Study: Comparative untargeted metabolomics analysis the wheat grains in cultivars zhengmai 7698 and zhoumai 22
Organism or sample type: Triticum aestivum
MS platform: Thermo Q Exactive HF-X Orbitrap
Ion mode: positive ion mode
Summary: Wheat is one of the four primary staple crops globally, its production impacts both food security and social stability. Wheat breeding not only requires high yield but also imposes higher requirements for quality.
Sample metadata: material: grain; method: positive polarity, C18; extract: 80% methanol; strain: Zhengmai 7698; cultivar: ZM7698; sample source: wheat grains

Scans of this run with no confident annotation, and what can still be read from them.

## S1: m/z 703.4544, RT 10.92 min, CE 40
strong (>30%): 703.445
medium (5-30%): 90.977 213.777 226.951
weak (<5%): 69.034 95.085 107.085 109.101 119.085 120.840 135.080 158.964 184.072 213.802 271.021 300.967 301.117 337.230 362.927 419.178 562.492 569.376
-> Low-mass fragments fit 109.101 C8H13+, 107.085 C8H11+, 95.085 C7H11+, 69.034 C4H5O+. The spectrum may be mixed.

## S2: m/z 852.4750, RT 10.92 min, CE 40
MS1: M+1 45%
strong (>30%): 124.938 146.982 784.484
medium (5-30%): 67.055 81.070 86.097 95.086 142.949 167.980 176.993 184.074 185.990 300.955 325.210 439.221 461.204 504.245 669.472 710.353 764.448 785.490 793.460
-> Low-mass fragments fit 95.086 C7H11+, 86.097 C5H12N+, 81.070 C6H9+, 67.055 C5H7+.

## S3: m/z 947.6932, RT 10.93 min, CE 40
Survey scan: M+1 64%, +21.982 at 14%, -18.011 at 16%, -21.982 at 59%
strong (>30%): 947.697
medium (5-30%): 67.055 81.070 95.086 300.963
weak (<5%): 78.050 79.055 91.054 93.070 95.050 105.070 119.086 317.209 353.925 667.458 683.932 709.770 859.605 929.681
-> Low-mass fragments fit 119.086 C9H11+, 105.070 C8H9+, 95.086 C7H11+, 95.050 C6H7O+, 93.070 C7H9+, 91.054 C7H7+, 81.070 C6H9+, 79.055 C6H7+, 67.055 C5H7+. Often a marker: 91.054 (benzyl or tropylium); isomers are possible.

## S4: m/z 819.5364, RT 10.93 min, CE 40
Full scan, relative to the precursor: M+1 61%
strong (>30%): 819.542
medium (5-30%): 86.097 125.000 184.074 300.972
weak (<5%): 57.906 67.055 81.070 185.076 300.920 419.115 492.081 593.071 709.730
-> Low-mass fragments fit 86.097 C5H12N+, 81.070 C6H9+, 67.055 C5H7+.

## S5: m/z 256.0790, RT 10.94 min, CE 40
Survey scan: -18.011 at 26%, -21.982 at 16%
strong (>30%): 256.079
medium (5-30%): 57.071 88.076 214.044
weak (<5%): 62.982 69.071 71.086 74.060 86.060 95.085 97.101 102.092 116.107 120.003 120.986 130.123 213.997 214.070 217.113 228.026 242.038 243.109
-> Ranked ion formulas (unconfirmed): C15H14NOS+ (71% of fragment height); C9H15NNaO6+ (68% of fragment height). If right, neutral C15H13NOS, [M+H]+. Assuming C15H14NOS+: assigned ions: 214.070 C13H12NS+, 86.060 C4H8NO+, 74.060 C3H8NO+, 69.071 C5H9+. Neutral losses: C2H2O to 214.070.

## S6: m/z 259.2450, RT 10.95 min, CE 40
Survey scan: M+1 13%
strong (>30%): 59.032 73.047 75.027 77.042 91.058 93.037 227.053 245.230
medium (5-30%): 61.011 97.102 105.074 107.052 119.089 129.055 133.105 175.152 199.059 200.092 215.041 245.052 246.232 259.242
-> No annotation.

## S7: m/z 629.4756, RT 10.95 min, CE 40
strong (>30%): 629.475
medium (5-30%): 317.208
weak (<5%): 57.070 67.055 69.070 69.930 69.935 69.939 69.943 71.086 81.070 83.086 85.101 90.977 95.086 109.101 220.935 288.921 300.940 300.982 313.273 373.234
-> Ion formula probably C37H66NaO6+. The spectrum may be mixed.

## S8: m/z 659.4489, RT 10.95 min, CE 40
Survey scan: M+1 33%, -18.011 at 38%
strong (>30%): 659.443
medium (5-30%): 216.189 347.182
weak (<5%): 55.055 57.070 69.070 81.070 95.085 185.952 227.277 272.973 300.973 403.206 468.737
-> Low-mass fragments fit 95.085 C7H11+, 81.070 C6H9+, 69.070 C5H9+, 57.070 C4H9+, 55.055 C4H7+.

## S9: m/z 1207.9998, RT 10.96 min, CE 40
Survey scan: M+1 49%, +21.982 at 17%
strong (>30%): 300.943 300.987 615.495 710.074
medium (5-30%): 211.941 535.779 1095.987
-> Ion formula C74H136NaO10+; adduct and structure open. Another ion of the same compound would help confirm this. Much of the strong signal is not assigned to this ion.

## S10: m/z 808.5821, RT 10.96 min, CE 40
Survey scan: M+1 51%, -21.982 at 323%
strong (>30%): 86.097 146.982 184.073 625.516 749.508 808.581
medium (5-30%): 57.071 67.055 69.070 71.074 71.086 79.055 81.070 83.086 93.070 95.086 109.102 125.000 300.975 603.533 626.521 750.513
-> Ion formula probably C44H84NNaO8P+. Class: Glycerophospholipids. (p = 0.77).
Fragment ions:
  808.581: C44H84NNaO8P+ (precursor)
  603.533: C37H72NaO4+
  146.982: C2H5NaO4P+
  109.102: C8H13+
  95.086: C7H11+
  93.070: C7H9+
  86.097: C5H12N+
  83.086: C6H11+
  81.070: C6H9+
  79.055: C6H7+
  71.086: C5H11+
  69.070: C5H9+
  67.055: C5H7+
  57.071: C4H9+

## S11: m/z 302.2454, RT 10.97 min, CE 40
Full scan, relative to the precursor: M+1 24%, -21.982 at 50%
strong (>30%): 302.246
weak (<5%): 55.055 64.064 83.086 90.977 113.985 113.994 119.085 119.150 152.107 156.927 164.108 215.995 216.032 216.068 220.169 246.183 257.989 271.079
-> Ion formula C18H33NNaO+; adduct and structure open. Another ion of the same compound would help confirm this.

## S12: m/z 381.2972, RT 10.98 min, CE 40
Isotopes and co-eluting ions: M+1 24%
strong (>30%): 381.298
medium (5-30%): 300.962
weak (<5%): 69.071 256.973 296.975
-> Ion formula C21H42NaO4+; adduct and structure open. Another ion of the same compound would help confirm this.

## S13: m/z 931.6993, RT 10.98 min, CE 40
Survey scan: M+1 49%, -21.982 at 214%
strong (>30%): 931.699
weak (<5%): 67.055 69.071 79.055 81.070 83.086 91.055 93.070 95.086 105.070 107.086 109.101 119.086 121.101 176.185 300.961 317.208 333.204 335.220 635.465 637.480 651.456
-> Ion formula probably C57H96NaO8+.
Fragment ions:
  931.699: C57H96NaO8+ (precursor)
  637.480: C39H66NaO5+
  635.465: C39H64NaO5+
  335.220: C18H32NaO4+
  333.204: C18H30NaO4+
  317.208: C18H30NaO3+
  121.101: C9H13+
  119.086: C9H11+
  109.101: C8H13+
  107.086: C8H11+
  105.070: C8H9+
  95.086: C7H11+
  93.070: C7H9+
  91.055: C7H7+
  83.086: C6H11+
  81.070: C6H9+
  79.055: C6H7+
  69.071: C5H9+
  67.055: C5H7+

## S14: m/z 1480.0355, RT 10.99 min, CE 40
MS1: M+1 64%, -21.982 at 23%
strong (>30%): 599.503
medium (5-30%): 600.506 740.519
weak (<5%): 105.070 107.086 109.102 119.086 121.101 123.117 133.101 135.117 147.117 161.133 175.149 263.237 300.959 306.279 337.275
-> Ion formula C82H149N2O16P2+; adduct and structure open. Another ion of the same compound would help confirm this. Much of the strong signal is not assigned to this ion.

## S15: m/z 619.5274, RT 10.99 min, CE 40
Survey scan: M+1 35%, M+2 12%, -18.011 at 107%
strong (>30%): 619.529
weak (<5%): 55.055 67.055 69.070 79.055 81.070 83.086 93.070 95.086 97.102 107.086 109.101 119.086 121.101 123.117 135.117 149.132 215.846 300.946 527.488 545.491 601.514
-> Ion formula probably C39H71O5+. (p = 0.82).
Fragment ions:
  619.529: C39H71O5+ (precursor)
  149.132: C11H17+
  135.117: C10H15+
  123.117: C9H15+
  121.101: C9H13+
  119.086: C9H11+
  109.101: C8H13+
  107.086: C8H11+
  97.102: C7H13+
  95.086: C7H11+
  93.070: C7H9+
  83.086: C6H11+
  81.070: C6H9+
  79.055: C6H7+
  69.070: C5H9+
  67.055: C5H7+
  55.055: C4H7+

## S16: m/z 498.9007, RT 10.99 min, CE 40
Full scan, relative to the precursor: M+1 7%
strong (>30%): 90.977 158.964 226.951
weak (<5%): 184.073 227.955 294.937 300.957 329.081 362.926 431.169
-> Likely salt cluster ion: C7H3O10F6Na6+. (p = 0.96)

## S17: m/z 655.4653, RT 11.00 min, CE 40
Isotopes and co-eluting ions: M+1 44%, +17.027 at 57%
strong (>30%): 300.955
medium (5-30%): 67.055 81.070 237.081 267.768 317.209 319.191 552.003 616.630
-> Low-mass fragments fit 81.070 C6H9+, 67.055 C5H7+.

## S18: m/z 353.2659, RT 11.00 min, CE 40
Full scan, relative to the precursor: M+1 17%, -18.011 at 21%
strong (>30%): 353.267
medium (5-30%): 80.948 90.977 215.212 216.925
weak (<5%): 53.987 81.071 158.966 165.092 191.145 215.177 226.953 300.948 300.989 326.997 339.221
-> Ion formula probably C19H38NaO4+. This scan alone may not settle the call.

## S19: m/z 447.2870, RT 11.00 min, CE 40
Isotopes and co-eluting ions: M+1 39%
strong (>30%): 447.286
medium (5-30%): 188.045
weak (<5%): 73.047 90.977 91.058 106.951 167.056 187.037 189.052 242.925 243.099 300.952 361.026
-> Ion formula probably C28H40NaO3+. (p = 0.68).
Fragment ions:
  447.286: C28H40NaO3+ (precursor)
  243.099: C13H16NaO3+
  189.052: C9H10NaO3+
  188.045: C9H9NaO3+•
  187.037: C9H8NaO3+

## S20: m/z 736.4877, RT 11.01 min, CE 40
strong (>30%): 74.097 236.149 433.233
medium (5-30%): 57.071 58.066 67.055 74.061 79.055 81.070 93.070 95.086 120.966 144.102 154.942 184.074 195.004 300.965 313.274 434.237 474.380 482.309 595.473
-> Low-mass fragments fit 95.086 C7H11+, 93.070 C7H9+, 81.070 C6H9+, 79.055 C6H7+, 74.097 C4H12N+, 74.061 C3H8NO+, 67.055 C5H7+, 58.066 C3H8N+, 57.071 C4H9+. The spectrum may be mixed.

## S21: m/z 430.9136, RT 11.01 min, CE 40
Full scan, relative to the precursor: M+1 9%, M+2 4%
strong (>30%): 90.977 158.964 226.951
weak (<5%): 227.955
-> Likely inorganic or metal-containing ion. (p = 0.80)

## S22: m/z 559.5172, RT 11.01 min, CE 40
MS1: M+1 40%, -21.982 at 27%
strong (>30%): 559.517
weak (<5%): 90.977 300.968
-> Likely inorganic or metal-containing ion. This scan alone may not settle the call. (p = 0.78)
